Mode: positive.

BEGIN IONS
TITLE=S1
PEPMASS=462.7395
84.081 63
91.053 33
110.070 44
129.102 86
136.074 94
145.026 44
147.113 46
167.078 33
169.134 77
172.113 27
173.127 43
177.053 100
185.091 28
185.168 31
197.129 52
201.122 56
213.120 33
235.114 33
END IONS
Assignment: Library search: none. No confident formula. By mass alone: 110.070 C5H8N3+, 84.081 C5H10N+. Often a marker: 110.070 (histidine immonium), 84.081 (lysine or pipecolate immonium); isomers are possible. RT = 272 s

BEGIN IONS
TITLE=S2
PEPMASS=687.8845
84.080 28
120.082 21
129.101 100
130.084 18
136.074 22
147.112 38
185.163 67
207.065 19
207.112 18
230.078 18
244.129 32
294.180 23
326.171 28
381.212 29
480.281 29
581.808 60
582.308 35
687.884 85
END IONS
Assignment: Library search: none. No confident formula. By mass alone: 147.112 C6H15N2O2+, 84.080 C5H10N+. Often a marker: 84.080 (lysine or pipecolate immonium); isomers are possible. RT = 303 s

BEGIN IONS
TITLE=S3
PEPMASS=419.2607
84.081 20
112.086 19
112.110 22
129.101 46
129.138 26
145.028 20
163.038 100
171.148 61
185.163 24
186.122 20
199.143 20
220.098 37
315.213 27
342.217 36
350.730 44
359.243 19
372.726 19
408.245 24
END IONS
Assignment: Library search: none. No confident formula. By mass alone: 129.138 C7H17N2+, 112.086 C5H10N3+, 84.081 C5H10N+. Often a marker: 84.081 (lysine or pipecolate immonium); isomers are possible. RT = 254 s

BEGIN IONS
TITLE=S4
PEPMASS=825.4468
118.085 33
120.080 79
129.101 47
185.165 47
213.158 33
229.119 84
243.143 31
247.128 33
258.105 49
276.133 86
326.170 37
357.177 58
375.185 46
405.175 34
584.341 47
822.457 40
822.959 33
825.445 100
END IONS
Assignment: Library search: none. No confident formula. RT = 377 s

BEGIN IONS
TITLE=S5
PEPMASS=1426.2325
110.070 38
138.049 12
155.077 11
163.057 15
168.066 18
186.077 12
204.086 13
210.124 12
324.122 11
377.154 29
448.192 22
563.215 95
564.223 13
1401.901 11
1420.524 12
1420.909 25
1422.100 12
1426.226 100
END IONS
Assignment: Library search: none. No confident formula. By mass alone: 168.066 C8H10NO3+, 110.070 C5H8N3+. Often a marker: 110.070 (histidine immonium); isomers are possible. RT = 330 s

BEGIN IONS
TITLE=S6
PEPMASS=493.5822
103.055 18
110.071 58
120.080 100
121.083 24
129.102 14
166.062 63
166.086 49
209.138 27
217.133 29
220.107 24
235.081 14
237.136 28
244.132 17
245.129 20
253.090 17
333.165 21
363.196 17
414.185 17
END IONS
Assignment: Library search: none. No confident formula. By mass alone: 166.086 C9H12NO2+. RT = 362 s

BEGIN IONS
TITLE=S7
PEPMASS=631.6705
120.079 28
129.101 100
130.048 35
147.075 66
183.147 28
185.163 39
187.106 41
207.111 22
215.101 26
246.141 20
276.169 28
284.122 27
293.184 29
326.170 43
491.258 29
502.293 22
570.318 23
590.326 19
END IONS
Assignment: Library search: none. No confident formula. By mass alone: 147.075 C5H11N2O3+. RT = 304 s

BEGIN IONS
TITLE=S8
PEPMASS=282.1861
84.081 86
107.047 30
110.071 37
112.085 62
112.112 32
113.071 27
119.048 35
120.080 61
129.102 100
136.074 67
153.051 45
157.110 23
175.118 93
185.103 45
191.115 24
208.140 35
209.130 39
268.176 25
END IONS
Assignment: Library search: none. No confident formula. By mass alone: 112.112 C7H14N+, 84.081 C5H10N+. Often a marker: 84.081 (lysine or pipecolate immonium); isomers are possible. RT = 234 s

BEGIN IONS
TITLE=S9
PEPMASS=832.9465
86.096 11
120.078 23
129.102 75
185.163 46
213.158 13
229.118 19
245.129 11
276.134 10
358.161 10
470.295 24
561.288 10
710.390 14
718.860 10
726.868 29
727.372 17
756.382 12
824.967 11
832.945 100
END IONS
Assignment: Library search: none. No confident formula. By mass alone: 86.096 C5H12N+. RT = 380 s

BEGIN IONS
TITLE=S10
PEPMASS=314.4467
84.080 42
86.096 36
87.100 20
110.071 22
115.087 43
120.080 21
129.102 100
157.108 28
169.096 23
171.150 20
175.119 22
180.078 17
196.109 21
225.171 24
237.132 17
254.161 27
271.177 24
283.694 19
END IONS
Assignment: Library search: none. No confident formula. By mass alone: 86.096 C5H12N+, 84.080 C5H10N+. Often a marker: 86.096 (leucine or isoleucine immonium), 84.080 (lysine or pipecolate immonium); isomers are possible. RT = 254 s

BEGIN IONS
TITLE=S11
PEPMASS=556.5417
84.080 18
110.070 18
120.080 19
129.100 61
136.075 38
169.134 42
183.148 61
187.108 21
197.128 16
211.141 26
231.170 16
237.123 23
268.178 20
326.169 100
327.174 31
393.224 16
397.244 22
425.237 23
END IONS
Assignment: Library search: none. No confident formula. By mass alone: 169.134 C9H17N2O+, 110.070 C5H8N3+, 84.080 C5H10N+. Often a marker: 110.070 (histidine immonium), 84.080 (lysine or pipecolate immonium); isomers are possible. RT = 316 s

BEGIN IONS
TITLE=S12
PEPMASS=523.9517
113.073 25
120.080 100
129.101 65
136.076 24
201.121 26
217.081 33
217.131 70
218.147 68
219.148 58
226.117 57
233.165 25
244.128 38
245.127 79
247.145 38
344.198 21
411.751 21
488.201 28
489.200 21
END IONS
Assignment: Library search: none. No confident formula. By mass alone: 136.076 C8H10NO+. Often a marker: 136.076 (tyrosine immonium); isomers are possible. RT = 371 s

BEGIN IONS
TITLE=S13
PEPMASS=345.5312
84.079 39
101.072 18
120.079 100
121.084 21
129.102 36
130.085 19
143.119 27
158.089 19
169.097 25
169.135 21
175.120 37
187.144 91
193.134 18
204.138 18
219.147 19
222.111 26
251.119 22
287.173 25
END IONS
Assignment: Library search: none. No confident formula. RT = 281 s

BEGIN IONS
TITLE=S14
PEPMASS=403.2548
84.083 22
86.097 35
110.073 19
120.081 35
129.100 37
136.077 28
143.115 35
158.091 21
169.133 52 C9H17N2O+
173.128 100 C8H17N2O2+
175.038 27 C10H7O3+
175.119 31 C6H15N4O2+
183.112 21 C9H15N2O2+
200.137 18 C9H18N3O2+
201.124 35 C12H15N3+•
207.065 44
223.059 20
257.161 35
END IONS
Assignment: Tentative composition C18H35N4O6+. A better scan would help confirm this. Estimated probability 0.73. RT = 280 s

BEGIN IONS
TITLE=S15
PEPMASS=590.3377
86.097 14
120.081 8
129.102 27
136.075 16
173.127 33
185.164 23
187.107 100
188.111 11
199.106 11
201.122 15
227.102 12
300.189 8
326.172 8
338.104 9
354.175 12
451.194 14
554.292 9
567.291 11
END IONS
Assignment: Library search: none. No confident formula. RT = 317 s

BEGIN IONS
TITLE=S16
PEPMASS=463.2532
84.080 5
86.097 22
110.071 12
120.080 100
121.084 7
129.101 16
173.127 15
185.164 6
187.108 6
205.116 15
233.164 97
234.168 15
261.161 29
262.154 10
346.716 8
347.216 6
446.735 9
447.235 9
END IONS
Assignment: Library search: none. No confident formula. By mass alone: 84.080 C5H10N+. RT = 286 s

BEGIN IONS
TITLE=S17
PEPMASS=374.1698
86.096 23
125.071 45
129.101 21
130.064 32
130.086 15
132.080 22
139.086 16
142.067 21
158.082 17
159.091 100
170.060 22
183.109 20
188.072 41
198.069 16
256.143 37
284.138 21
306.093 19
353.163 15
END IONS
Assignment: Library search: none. No confident formula. By mass alone: 159.091 C10H11N2+, 132.080 C9H10N+, 130.086 C6H12NO2+, 130.064 C9H8N+, 125.071 C6H9N2O+, 86.096 C5H12N+. Often a marker: 159.091 (tryptophan immonium), 130.064 (indole methylene), 86.096 (leucine or isoleucine immonium); isomers are possible. RT = 298 s

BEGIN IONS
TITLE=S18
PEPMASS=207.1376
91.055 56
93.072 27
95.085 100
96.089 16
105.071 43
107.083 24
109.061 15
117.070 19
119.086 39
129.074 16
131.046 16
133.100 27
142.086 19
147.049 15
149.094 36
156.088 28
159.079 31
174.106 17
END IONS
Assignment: Composition C13H19O2+; not identified further. RT = 274 s

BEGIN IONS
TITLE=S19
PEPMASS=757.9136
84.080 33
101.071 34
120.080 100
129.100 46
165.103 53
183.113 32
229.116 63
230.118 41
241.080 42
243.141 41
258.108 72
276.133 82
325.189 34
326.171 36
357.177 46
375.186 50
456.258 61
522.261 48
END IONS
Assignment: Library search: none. No confident formula. By mass alone: 101.071 C4H9N2O+, 84.080 C5H10N+. Often a marker: 84.080 (lysine or pipecolate immonium); isomers are possible. RT = 372 s

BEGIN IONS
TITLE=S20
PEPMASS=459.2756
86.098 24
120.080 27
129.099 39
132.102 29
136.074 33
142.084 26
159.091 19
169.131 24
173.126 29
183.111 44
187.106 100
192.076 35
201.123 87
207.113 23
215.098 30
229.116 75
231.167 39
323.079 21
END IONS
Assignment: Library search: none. No confident formula. By mass alone: 159.091 C10H11N2+, 132.102 C6H14NO2+. Often a marker: 159.091 (tryptophan immonium); isomers are possible. RT = 308 s

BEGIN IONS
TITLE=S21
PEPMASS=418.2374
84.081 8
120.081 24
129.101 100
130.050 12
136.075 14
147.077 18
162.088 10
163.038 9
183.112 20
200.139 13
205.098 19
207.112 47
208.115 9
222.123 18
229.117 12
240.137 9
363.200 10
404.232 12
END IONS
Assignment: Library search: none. No confident formula. By mass alone: 84.081 C5H10N+. RT = 261 s

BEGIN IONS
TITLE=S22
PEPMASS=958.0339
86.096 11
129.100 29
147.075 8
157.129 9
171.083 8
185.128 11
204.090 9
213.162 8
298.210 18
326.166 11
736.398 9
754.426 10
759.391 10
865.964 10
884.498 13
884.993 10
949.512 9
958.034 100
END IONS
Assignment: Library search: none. No confident formula. By mass alone: 147.075 C5H11N2O3+, 86.096 C5H12N+. Often a marker: 86.096 (leucine or isoleucine immonium); isomers are possible. RT = 325 s

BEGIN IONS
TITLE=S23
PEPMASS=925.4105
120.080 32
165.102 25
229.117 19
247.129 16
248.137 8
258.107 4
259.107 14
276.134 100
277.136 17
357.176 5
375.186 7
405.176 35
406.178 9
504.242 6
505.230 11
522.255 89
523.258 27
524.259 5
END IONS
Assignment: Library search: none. No confident formula. By mass alone: 165.102 C9H13N2O+. RT = 266 s

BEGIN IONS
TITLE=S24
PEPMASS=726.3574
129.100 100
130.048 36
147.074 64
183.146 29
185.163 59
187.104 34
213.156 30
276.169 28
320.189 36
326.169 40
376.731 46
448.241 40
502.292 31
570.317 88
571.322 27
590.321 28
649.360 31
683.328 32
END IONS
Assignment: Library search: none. No confident formula. RT = 307 s

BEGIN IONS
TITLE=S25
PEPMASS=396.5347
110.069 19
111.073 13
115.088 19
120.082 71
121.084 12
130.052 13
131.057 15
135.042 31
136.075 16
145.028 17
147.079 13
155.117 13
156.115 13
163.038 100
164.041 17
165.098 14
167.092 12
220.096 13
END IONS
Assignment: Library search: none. No confident formula. By mass alone: 136.075 C8H10NO+. Often a marker: 136.075 (tyrosine immonium); isomers are possible. RT = 237 s

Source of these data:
Source: Solanum tuberosum
Instrument: maXis Impact
Run details: method: C18 reversed-phase, positive polarity, maXis Impact; strain: Atlantic; treatment: Steamed; material: potato tuber; flesh color: White
Study: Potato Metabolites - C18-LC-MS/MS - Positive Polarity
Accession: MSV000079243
